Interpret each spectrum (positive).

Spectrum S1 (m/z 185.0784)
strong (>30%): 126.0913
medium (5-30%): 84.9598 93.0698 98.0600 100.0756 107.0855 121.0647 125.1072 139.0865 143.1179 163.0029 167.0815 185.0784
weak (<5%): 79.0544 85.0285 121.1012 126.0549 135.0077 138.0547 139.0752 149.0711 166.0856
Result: Composition C7H14NaO4+; not identified further. Another ion of the same compound would help confirm this. Much of the strong signal is not assigned to this ion. Observed at 59 s.

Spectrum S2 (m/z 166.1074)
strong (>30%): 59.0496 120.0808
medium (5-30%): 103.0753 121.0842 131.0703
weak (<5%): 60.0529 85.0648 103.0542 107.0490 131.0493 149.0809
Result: Ion C6H16NO4+, likely [M+NH4]+ of C6H12O4; structure open. Observed at 34 s.
Annotated peaks: 59.0496 C3H7O+ loss of C3H9NO3; 103.0753 C5H11O2+ loss of CH5NO2; 131.0703 C6H11O3+ loss of H2O + NH3

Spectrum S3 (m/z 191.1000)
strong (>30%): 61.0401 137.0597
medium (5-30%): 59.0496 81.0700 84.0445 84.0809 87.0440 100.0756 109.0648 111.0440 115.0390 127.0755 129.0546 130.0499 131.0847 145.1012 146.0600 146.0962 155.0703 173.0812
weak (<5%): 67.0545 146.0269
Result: No confident formula. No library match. Observed at 34 s.

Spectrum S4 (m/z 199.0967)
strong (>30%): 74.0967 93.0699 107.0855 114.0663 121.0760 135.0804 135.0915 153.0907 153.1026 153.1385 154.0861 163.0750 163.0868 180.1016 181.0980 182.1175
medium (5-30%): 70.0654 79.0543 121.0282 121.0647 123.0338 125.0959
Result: Precursor loses 2 H2O to 163.0750, CH2O2 to 153.0907, CH2O2 + H2O to 135.0804, C2H2O3 to 125.0959. Small ions: 153.1026 C8H13N2O+, 135.0915 C8H11N2+, 121.0760 C7H9N2+, 107.0855 C8H11+, 93.0699 C7H9+, 79.0543 C6H7+, 70.0654 C4H8N+. Possible markers: 70.0654 (proline immonium). No confident formula. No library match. Observed at 44 s.

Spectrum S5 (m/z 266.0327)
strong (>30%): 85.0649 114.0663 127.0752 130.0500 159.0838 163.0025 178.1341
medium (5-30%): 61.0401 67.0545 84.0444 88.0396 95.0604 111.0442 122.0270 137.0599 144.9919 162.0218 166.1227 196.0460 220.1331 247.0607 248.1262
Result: Best ion formula, uncertain: C8H12NO7S+. Observed at 39 s.
Annotated peaks: 67.0545 C5H7+ loss of C3H5NO7S; 84.0444 C4H6NO+ loss of C4H6O6S; 85.0649 C5H9O+ loss of C3H3NO6S; 88.0396 C3H6NO2+ loss of C5H6O5S; 111.0442 C6H7O2+ loss of C2H5NO5S; 122.0270 C3H8NO2S+ loss of C5H4O5; 127.0752 C7H11O2+ loss of CHNO5S; 130.0500 C5H8NO3+ loss of C3H4O4S; 137.0599 C8H9O2+ loss of H3NO5S; 162.0218 C5H8NO3S+ loss of C3H4O4; 196.0460 C5H10NO7+ loss of C3H2S

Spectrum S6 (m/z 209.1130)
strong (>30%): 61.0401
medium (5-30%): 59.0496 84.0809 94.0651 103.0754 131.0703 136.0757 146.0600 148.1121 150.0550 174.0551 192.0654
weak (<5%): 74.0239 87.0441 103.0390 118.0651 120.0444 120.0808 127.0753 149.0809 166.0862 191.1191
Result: Small ions: 131.0703 C6H11O3+, 103.0754 C5H11O2+, 59.0496 C3H7O+. Candidate ion formulas, none certain: C7H17N2O5+, score 0.17. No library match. Observed at 34 s.

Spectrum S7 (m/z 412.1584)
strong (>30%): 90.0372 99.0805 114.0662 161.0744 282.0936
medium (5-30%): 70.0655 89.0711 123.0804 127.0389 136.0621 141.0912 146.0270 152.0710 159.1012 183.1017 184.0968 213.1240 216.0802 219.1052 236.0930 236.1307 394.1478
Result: Precursor loses H2O to 394.1478. Small ions: 152.0710 C8H10NO2+, 141.0912 C8H13O2+, 99.0805 C6H11O+, 89.0711 C3H9N2O+, 70.0655 C4H8N+. No confident formula. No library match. Observed at 43 s.

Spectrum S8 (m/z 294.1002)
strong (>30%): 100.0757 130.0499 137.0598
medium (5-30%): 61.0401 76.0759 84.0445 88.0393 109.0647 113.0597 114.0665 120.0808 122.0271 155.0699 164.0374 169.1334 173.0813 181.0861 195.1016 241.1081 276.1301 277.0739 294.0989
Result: Ion C11H20NO6S+, likely [M+H]+ of C11H19NO6S; structure open. This scan alone may not settle the call. Observed at 48 s.
Annotated peaks: 76.0759 C3H10NO+; 84.0445 C4H6NO+; 88.0393 C3H6NO2+; 100.0757 C5H10NO+ loss of C6H10O5S; 109.0647 C7H9O+ loss of C4H11NO5S; 113.0597 C6H9O2+ loss of C5H11NO4S; 120.0808 C8H10N+ loss of C3H10O6S; 122.0271 C3H8NO2S+ loss of C8H12O4; 130.0499 C5H8NO3+ loss of C6H12O3S; 137.0598 C8H9O2+ loss of C3H11NO4S; 155.0699 C8H11O3+ loss of C3H9NO3S; 164.0374 C5H10NO3S+ loss of C6H10O3; 173.0813 C8H13O4+ loss of C3H7NO2S; 181.0861 C10H13O3+ loss of CH7NO3S; 195.1016 C11H15O3+ loss of H5NO3S; 277.0739 C11H17O6S+ loss of NH3; 294.0989 C11H20NO6S+ precursor

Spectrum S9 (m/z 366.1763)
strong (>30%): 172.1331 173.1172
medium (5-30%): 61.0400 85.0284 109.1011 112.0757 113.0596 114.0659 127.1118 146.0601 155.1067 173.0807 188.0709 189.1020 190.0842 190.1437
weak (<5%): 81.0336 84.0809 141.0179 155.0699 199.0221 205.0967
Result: Precursor loses C6H8O6 to 190.1437. Small ions: 155.1067 C9H15O2+, 127.1118 C8H15O+, 112.0757 C6H10NO+, 109.1011 C8H13+, 85.0284 C4H5O2+. No confident formula. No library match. Observed at 60 s.

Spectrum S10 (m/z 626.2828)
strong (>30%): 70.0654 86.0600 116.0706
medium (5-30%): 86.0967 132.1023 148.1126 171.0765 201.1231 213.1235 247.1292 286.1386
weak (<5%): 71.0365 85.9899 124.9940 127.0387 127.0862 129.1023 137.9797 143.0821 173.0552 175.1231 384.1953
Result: Small ions: 171.0765 C7H11N2O3+, 148.1126 C10H14N+, 132.1023 C6H14NO2+, 116.0706 C5H10NO2+, 86.0967 C5H12N+, 86.0600 C4H8NO+, 70.0654 C4H8N+. Possible markers: 70.0654 (proline immonium). No confident formula. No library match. Observed at 41 s.

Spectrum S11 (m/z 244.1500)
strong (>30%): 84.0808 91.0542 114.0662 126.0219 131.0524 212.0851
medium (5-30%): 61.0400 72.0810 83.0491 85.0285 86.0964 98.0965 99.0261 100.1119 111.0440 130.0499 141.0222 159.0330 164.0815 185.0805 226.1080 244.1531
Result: Small ions: 100.1119 C6H14N+, 86.0964 C5H12N+. No confident formula. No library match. Observed at 58 s.

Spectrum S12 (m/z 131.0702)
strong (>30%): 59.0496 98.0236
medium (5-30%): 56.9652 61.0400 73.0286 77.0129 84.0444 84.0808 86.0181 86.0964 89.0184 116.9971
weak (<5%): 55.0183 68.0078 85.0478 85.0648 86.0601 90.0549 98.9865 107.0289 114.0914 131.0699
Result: Small ions: 84.0444 C4H6NO+, 73.0286 C3H5O2+, 59.0496 C3H7O+. Possible markers: 84.0444 (glutamate or glutamine fragment). No confident formula. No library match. Observed at 60 s.

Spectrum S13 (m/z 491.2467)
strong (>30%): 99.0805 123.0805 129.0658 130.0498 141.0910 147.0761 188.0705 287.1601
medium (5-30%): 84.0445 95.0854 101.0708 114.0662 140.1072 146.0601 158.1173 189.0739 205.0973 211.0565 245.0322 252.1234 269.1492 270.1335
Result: Ion C24H35N4O7+, likely [M+H]+ of C24H34N4O7; structure open. Observed at 55 s.
Annotated peaks: 84.0445 C4H6NO+; 95.0854 C7H11+; 99.0805 C6H11O+; 101.0708 C4H9N2O+; 114.0662 C4H8N3O+; 123.0805 C8H11O+; 129.0658 C5H9N2O2+; 130.0498 C5H8NO3+; 140.1072 C8H14NO+; 141.0910 C8H13O2+; 146.0601 C9H8NO+; 147.0761 C5H11N2O3+; 158.1173 C8H16NO2+; 188.0705 C11H10NO2+; 205.0973 C11H13N2O2+; 211.0565 C5H11N2O7+; 245.0322 C12H7NO5+•; 252.1234 C13H18NO4+; 269.1492 C13H21N2O4+; 270.1335 C13H20NO5+; 287.1601 C13H23N2O5+

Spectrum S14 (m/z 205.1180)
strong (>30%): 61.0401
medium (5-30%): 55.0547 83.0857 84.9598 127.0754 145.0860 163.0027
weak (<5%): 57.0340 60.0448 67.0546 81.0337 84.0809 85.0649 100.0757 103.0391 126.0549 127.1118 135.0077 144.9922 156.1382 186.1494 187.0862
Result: Ion C8H17N2O4+, likely [M+H]+ of C8H16N2O4; structure open. Observed at 36 s.
Annotated peaks: 55.0547 C4H7+ loss of C4H10N2O4; 83.0857 C6H11+ loss of C2H6N2O4; 85.0649 C5H9O+ loss of C3H8N2O3; 100.0757 C5H10NO+ loss of C3H7NO3; 127.0754 C7H11O2+ loss of CH6N2O2; 145.0860 C7H13O3+ loss of CH4N2O

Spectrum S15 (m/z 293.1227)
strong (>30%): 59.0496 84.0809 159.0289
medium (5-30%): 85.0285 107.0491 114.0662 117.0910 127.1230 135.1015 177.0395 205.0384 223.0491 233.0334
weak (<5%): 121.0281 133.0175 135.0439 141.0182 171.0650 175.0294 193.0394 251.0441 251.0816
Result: Precursor loses C6H8O6 to 117.0910. Small ions: 135.1015 C6H15O3+, 127.1230 C7H15N2+, 85.0285 C4H5O2+, 84.0809 C5H10N+, 59.0496 C3H7O+. Possible markers: 84.0809 (lysine or pipecolate immonium). No confident formula. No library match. Observed at 33 s.

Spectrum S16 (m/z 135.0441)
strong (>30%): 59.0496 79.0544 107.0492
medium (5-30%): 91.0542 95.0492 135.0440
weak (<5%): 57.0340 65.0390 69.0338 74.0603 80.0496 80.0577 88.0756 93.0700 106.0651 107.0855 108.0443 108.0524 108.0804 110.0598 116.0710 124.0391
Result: Composition C8H7O2+; not identified further. Observed at 48 s.
Annotated peaks: 79.0544 C6H7+ loss of C2O2; 91.0542 C7H7+ loss of CO2; 107.0492 C7H7O+ loss of CO; 135.0440 C8H7O2+ precursor

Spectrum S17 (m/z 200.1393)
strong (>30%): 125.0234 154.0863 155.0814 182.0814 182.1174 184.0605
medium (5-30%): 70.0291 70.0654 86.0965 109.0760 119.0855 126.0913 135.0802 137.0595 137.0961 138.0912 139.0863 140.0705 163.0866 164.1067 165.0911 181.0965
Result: Best ion formula, uncertain: C9H18N3O2+. Observed at 36 s.

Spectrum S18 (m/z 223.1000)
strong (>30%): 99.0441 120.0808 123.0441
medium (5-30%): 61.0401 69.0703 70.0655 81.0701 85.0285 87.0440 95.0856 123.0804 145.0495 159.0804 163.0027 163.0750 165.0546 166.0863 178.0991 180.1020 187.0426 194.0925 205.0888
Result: Precursor loses H2O to 205.0888. Small ions: 120.0808 C8H10N+, 95.0856 C7H11+, 87.0440 C4H7O2+, 81.0701 C6H9+, 70.0655 C4H8N+, 69.0703 C5H9+. Possible markers: 120.0808 (phenylalanine immonium). No confident formula. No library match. Observed at 47 s.

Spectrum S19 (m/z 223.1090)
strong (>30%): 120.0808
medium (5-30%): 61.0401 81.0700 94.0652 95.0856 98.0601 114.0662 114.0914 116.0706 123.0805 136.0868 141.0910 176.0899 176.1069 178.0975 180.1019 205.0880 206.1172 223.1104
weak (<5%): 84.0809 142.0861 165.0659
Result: Ion C11H15N2O3+, likely [M+H]+ of C11H14N2O3; structure open. Observed at 34 s.
Annotated peaks: 81.0700 C6H9+ loss of C5H6N2O3; 84.0809 C5H10N+ loss of C6H5NO3; 94.0652 C6H8N+ loss of C5H7NO3; 95.0856 C7H11+ loss of C4H4N2O3; 98.0601 C5H8NO+ loss of C6H7NO2; 114.0914 C6H12NO+ loss of C5H3NO2; 116.0706 C5H10NO2+ loss of C6H5NO; 120.0808 C8H10N+ loss of C3H5NO3; 123.0805 C8H11O+ loss of C3H4N2O2; 141.0910 C8H13O2+ loss of C3H2N2O; 142.0861 C7H12NO2+ loss of C4H3NO; 165.0659 C8H9N2O2+ loss of C3H6O; 180.1019 C10H14NO2+ loss of HNCO

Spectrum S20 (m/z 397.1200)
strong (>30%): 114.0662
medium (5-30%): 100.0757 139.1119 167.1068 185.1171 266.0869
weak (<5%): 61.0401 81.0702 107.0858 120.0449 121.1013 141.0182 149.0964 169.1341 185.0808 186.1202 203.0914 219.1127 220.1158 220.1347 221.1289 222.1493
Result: Small ions: 139.1119 C9H15O+, 100.0757 C5H10NO+. No confident formula. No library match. Observed at 42 s.

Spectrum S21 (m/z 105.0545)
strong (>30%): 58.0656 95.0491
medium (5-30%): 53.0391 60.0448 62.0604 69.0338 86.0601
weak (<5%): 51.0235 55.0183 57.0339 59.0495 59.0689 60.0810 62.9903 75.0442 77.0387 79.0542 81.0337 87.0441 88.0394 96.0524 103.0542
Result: Ion C4H9O3+, likely [M+H]+ of C4H8O3; structure open. Much of the strong signal is not assigned to this ion. Observed at 62 s.

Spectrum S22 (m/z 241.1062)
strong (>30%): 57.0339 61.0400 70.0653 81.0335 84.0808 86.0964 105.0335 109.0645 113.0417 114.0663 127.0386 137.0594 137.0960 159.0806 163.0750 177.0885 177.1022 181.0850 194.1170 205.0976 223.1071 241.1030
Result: Precursor loses C2H4O2 to 181.0850, C5H8O4 to 109.0645. Small ions: 86.0964 C5H12N+, 84.0808 C5H10N+, 81.0335 C5H5O+, 70.0653 C4H8N+, 57.0339 C3H5O+. Possible markers: 86.0964 (leucine or isoleucine immonium), 84.0808 (lysine or pipecolate immonium), 70.0653 (proline immonium). No confident formula. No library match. Observed at 57 s.

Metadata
Species: Homo sapiens
Instrument: Q Exactive
Study design: Urine metabolomics of children and adolescents comparing healthy participants with those with type 1 diabetes. Untargeted LC-MS/MS profiling of urine samples, with solvent blanks, washes and standard mixes as controls.
Preparation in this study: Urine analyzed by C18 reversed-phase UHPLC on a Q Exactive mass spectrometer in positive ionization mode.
Method: C18 RP-UHPLC positive mode, Q Exactive
Material: urine
Clinical group: type 1 diabetes
Data set: SEED Grants - - Urine
MassIVE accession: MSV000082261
